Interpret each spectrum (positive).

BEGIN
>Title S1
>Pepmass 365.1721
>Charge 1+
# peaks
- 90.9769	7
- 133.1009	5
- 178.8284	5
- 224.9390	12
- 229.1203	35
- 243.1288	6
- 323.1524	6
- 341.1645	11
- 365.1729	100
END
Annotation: Best ion formula, uncertain: C21H26NaO4+. This scan alone may not settle the call. Elutes at 5.6 min.

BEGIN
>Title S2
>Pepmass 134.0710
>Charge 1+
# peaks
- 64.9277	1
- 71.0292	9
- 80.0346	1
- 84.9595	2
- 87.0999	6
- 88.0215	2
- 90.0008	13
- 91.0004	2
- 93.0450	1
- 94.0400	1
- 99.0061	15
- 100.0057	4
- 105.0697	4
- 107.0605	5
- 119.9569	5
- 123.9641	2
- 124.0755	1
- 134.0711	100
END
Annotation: Composition C7H8N3+; not identified further. This scan alone may not settle the call. Elutes at 5.9 min.

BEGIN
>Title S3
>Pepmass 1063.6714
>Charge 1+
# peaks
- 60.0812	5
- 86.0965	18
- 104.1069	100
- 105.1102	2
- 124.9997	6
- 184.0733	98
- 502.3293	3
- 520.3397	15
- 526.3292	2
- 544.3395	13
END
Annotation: Fragments with one fitting formula: 104.1069 C5H14NO+, 86.0965 C5H12N+, 60.0812 C3H10N+. Commonly read as 104.1069 (choline), though other structures fit. Elutes at 6.1 min.

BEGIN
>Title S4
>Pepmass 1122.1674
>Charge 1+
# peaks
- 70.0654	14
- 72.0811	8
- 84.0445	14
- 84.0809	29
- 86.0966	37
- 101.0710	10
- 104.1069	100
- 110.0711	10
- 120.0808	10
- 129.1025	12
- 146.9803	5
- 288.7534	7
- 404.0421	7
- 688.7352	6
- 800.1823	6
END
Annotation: Fragments with one fitting formula: 129.1025 C6H13N2O+, 120.0808 C8H10N+, 110.0711 C5H8N3+, 104.1069 C5H14NO+, 101.0710 C4H9N2O+, 86.0966 C5H12N+, 84.0809 C5H10N+, 84.0445 C4H6NO+, 72.0811 C4H10N+, 70.0654 C4H8N+. Commonly read as 104.1069 (choline), 86.0966 (leucine or isoleucine immonium), 84.0809 (lysine or pipecolate immonium), though other structures fit. Elutes at 6.1 min.

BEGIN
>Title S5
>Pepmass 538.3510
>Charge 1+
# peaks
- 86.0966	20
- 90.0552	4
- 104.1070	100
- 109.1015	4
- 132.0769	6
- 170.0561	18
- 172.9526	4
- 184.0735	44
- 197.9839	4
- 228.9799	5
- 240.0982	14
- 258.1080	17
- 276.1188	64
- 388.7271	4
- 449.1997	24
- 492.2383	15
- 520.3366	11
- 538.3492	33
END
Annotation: Fragments with one fitting formula: 170.0561 C6H8N3O3+, 104.1070 C5H14NO+, 86.0966 C5H12N+. Commonly read as 104.1070 (choline), though other structures fit. Elutes at 6.1 min.

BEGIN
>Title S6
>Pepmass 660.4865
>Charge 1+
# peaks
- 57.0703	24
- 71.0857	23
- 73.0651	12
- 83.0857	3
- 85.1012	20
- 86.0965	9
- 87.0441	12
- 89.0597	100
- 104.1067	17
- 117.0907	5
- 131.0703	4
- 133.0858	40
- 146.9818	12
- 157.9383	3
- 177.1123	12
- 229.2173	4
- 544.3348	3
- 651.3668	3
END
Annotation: [M+NH4]+ of C32H66O12; a weak lead is CCCCCCCCCCOCCOCCOCCOCCOCCOCCOCCOCCOCCOCCOCCO or something close to it. Likely class: Organooxygen compounds. Elutes at 6.3 min.
Chance of each structure for C32H66O12 [M+NH4]+: CCCCCCCCCCOCCOCCOCCOCCOCCOCCOCCOCCOCCOCCOCCO, p=0.59; something else, p=0.41
Annotated peaks: 177.1123 C8H17O4+; 133.0858 C6H13O3+; 131.0703 C6H11O3+; 117.0907 C6H13O2+; 89.0597 C4H9O2+; 87.0441 C4H7O2+; 85.1012 C6H13+; 73.0651 C4H9O+; 71.0857 C5H11+; 57.0703 C4H9+

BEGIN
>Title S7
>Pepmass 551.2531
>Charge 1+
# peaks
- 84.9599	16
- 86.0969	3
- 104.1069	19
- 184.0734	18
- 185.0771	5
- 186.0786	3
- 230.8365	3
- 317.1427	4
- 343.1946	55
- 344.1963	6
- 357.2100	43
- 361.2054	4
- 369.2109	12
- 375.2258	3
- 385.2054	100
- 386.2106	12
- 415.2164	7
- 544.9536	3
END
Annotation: Fragments with one fitting formula: 104.1069 C5H14NO+. Commonly read as 104.1069 (choline), though other structures fit. Formula candidates: C26H39N4O7S+ (86% of fragment height). Elutes at 6.7 min.

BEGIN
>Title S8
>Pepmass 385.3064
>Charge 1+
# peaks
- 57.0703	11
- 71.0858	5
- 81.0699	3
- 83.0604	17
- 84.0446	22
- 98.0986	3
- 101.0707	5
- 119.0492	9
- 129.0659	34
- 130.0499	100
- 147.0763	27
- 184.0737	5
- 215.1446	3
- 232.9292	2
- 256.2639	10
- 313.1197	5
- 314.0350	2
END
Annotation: Likely Gln-C16:0, CCCCCCCCCCCCCCCC(=O)NC(CCC(N)=O)C(=O)O or a close isomer (C21H40N2O4, [M+H]+). Likely class: Carboxylic acids and derivatives. Elutes at 6.7 min.
Chance of each structure for C21H40N2O4 [M+H]+: Gln-C16:0, CCCCCCCCCCCCCCCC(=O)NC(CCC(N)=O)C(=O)O, p=0.89; something else, p=0.11
Annotated peaks: 256.2639 C16H34NO+; 147.0763 C5H11N2O3+; 130.0499 C5H8NO3+; 129.0659 C5H9N2O2+; 119.0492 C8H7O+; 101.0707 C4H9N2O+; 84.0446 C4H6NO+; 83.0604 C4H7N2+; 71.0858 C5H11+; 57.0703 C4H9+

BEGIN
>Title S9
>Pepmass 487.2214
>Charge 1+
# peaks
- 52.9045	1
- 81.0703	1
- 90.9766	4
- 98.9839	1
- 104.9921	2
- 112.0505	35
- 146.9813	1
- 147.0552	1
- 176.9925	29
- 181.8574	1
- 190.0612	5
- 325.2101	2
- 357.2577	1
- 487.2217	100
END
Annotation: Best ion formula, uncertain: C22H41KO7P+. Another ion of the same compound would help confirm this. Elutes at 6.8 min.

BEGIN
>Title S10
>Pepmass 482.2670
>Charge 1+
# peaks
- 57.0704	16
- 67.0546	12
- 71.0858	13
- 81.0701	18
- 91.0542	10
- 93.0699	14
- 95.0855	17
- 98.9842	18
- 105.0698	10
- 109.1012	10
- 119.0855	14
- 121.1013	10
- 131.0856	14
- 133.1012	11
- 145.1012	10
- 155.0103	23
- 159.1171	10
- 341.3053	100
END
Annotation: Fragments with one fitting formula: 159.1171 C12H15+, 145.1012 C11H13+, 133.1012 C10H13+, 131.0856 C10H11+, 121.1013 C9H13+, 119.0855 C9H11+, 109.1012 C8H13+, 105.0698 C8H9+, 95.0855 C7H11+, 93.0699 C7H9+, 91.0542 C7H7+, 81.0701 C6H9+, 71.0858 C5H11+, 67.0546 C5H7+, 57.0704 C4H9+. Formula candidates: C25H41NO6P+ (100% of fragment height). Elutes at 6.8 min.

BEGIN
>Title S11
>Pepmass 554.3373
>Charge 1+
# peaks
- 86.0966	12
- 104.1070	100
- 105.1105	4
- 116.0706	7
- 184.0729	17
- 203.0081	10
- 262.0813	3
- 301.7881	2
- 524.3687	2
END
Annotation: Fragments with one fitting formula: 116.0706 C5H10NO2+, 104.1070 C5H14NO+, 86.0966 C5H12N+. Commonly read as 104.1070 (choline), though other structures fit. Elutes at 6.9 min.

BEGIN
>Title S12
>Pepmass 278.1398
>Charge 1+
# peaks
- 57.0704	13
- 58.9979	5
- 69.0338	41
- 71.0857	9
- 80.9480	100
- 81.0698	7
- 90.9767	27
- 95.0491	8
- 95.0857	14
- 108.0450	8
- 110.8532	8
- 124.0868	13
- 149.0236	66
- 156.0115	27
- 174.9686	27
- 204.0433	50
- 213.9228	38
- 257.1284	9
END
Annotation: Fragments with one fitting formula: 108.0450 C6H6NO+, 95.0857 C7H11+, 95.0491 C6H7O+, 81.0698 C6H9+, 71.0857 C5H11+, 69.0338 C4H5O+, 57.0704 C4H9+. Elutes at 7.0 min.

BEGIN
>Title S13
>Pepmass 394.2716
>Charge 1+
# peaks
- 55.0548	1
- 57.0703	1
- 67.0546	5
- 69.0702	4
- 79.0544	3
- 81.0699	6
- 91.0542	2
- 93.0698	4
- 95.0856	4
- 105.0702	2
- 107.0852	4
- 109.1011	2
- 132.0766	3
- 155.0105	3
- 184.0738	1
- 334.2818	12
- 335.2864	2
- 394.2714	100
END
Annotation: Best ion formula, uncertain: C19H41NO5P+. This scan alone may not settle the call. Elutes at 7.0 min.
Chance of each structure for C19H40NO5P [M+H]+: 2-amino-3-[hexadecyl(hydroxy)phosphoryl]oxypropanoic acid, CCCCCCCCCCCCCCCCP(=O)(O)OCC(N)C(=O)O, p=0.27; something else, p=0.73
Annotated peaks: 394.2714 precursor; 184.0738 C5H15NO4P+; 155.0105 C3H8O5P+; 109.1011 C8H13+; 107.0852 C8H11+; 105.0702 C8H9+; 95.0856 C7H11+; 93.0698 C7H9+; 91.0542 C7H7+; 81.0699 C6H9+; 79.0544 C6H7+; 69.0702 C5H9+; 67.0546 C5H7+; 57.0703 C4H9+; 55.0548 C4H7+

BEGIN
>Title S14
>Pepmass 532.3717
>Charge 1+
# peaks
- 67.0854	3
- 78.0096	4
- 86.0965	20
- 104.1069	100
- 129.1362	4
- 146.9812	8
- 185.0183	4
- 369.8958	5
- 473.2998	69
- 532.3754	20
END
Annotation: Likely the lipid LPC O-18:0 (C26H56NO6P, [M+Na]+). Elutes at 7.1 min.
Annotated peaks: 532.3754 precursor; 473.2998 C23H47NaO6P+ (loss of C3H9N); 146.9812 C2H5NaO4P+; 104.1069 C5H14NO+; 86.0965 C5H12N+

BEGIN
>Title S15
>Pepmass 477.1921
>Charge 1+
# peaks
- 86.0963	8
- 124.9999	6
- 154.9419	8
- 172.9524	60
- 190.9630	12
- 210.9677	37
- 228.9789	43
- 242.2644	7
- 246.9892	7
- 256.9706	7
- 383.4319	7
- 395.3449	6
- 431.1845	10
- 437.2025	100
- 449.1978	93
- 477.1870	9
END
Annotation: Precursor loses CO to 449.1978. Fragments with one fitting formula: 86.0963 C5H12N+. Elutes at 7.1 min.

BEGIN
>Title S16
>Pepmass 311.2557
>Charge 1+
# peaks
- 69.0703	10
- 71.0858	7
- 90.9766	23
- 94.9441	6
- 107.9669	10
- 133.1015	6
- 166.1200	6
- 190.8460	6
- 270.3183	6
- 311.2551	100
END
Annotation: Fragments with one fitting formula: 71.0858 C5H11+, 69.0703 C5H9+. Elutes at 7.2 min.

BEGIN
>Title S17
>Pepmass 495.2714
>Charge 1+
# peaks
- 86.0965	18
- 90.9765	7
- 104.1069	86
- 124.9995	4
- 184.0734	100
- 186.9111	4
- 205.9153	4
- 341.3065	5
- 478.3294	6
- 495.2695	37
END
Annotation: Fragments with one fitting formula: 104.1069 C5H14NO+, 86.0965 C5H12N+. Commonly read as 104.1069 (choline), though other structures fit. Elutes at 7.3 min.

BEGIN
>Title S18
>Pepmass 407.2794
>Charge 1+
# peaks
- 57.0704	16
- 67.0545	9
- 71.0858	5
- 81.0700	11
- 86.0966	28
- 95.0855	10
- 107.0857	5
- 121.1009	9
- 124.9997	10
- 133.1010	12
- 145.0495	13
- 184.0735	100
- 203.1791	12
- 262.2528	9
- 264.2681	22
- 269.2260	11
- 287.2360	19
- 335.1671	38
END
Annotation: Fragments with one fitting formula: 145.0495 C6H9O4+, 133.1010 C10H13+, 121.1009 C9H13+, 95.0855 C7H11+, 86.0966 C5H12N+, 81.0700 C6H9+, 67.0545 C5H7+, 57.0704 C4H9+. Elutes at 7.5 min.

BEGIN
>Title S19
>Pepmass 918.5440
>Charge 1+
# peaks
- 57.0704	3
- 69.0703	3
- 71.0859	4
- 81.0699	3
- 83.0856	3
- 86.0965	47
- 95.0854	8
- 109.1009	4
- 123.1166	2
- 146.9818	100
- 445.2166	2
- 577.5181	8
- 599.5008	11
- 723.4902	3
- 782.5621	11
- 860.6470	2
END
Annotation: Fragments with one fitting formula: 95.0854 C7H11+, 86.0965 C5H12N+. Commonly read as 86.0965 (leucine or isoleucine immonium), though other structures fit. Elutes at 7.5 min.

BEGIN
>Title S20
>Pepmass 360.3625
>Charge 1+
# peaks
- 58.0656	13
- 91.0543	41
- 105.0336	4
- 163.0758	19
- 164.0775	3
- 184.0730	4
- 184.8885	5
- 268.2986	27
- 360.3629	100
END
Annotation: [M]+ of C25H46N: Cetalkonium, CCCCCCCCCCCCCCCC[N+](C)(C)Cc1ccccc1, or an isomer much like it. Elutes at 7.7 min.

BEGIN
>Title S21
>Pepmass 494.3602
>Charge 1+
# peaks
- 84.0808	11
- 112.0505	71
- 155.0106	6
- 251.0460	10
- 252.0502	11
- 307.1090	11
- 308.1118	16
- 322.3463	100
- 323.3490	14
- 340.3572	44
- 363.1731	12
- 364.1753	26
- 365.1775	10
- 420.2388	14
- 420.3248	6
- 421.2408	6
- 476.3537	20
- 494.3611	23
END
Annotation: [M+H]+ of LPE O-20:1, C25H52NO6P. Elutes at 7.7 min.

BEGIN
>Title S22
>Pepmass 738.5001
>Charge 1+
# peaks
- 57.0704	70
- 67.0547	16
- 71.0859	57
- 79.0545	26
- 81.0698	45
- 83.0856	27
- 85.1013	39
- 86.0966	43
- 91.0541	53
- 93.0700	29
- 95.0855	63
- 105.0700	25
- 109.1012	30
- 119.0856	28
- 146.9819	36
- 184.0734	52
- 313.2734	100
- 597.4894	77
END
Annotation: Fragments with one fitting formula: 119.0856 C9H11+, 109.1012 C8H13+, 105.0700 C8H9+, 95.0855 C7H11+, 93.0700 C7H9+, 91.0541 C7H7+, 86.0966 C5H12N+, 85.1013 C6H13+, 83.0856 C6H11+, 81.0698 C6H9+, 79.0545 C6H7+, 71.0859 C5H11+, 67.0547 C5H7+, 57.0704 C4H9+. Commonly read as 91.0541 (benzyl or tropylium), though other structures fit. Elutes at 7.8 min.

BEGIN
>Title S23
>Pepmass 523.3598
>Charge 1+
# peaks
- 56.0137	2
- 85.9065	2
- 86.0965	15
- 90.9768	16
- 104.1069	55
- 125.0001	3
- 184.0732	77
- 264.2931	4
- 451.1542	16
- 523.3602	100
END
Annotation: Fragments with one fitting formula: 104.1069 C5H14NO+, 86.0965 C5H12N+. Commonly read as 104.1069 (choline), though other structures fit. Elutes at 7.9 min.

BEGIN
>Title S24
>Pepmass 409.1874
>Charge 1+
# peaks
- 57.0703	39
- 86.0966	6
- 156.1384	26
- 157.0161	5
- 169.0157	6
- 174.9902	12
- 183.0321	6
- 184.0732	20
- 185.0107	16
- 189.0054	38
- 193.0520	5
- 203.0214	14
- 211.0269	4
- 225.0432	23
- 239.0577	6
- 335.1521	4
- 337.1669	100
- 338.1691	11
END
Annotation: Fragments with one fitting formula: 156.1384 C9H18NO+, 86.0966 C5H12N+, 57.0703 C4H9+. Elutes at 8.2 min.

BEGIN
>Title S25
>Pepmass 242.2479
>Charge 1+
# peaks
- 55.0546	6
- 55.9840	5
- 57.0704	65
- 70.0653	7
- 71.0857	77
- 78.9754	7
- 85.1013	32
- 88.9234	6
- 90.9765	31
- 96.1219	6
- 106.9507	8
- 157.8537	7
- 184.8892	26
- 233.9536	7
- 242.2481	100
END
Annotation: Composition C15H32NO+; not identified further. This scan alone may not settle the call. Elutes at 8.3 min.
Annotated peaks: 242.2481 precursor; 85.1013 C6H13+; 71.0857 C5H11+; 70.0653 C4H8N+; 57.0704 C4H9+; 55.0546 C4H7+
